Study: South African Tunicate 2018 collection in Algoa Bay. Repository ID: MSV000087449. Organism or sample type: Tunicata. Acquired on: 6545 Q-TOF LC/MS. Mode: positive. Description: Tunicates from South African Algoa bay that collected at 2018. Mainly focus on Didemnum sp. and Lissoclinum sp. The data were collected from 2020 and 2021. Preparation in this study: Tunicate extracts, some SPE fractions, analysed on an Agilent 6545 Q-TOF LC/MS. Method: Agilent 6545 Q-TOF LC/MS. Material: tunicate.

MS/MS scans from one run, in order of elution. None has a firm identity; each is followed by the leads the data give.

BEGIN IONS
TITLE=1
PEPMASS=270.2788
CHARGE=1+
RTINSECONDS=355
53.0392 4 C4H5+
57.0693 81 C4H9+
58.0643 100 C3H8N+
59.0675 37
69.0567 37
79.0521 13
81.0714 11
92.0562 28
93.0552 33
98.0580 18
132.0533 18
141.0700 20
148.0857 13
156.0849 17
END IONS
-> Tentative composition C17H36NO+. (p = 0.55)

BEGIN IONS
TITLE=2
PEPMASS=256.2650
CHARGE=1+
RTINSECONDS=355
53.0394 35
56.0495 10 C3H6N+
57.0692 100 C4H9+
58.0657 52 C3H8N+
59.0678 12
70.0727 24
71.9299 15
74.0593 17 C3H8NO+
81.0687 18 C6H9+
88.0762 16 C4H10NO+
117.0572 31
158.1066 24
172.0868 29
184.1668 13
END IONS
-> Tentatively Palmitamide, CCCCCCCCCCCCCCCC(N)=O or a related isomer (C16H33NO, [M+H]+). A better scan would help confirm this. (p = 0.59).
Structure candidates for C16H33NO [M+H]+, most likely first: 21% Palmitamide, CCCCCCCCCCCCCCCC(N)=O; 79% not listed

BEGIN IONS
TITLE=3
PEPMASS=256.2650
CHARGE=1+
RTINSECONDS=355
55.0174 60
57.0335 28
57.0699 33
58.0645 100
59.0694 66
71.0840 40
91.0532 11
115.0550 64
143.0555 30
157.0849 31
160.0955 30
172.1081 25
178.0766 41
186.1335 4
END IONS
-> Ion formula C16H34NO+; adduct and structure open. A better scan would help confirm this.
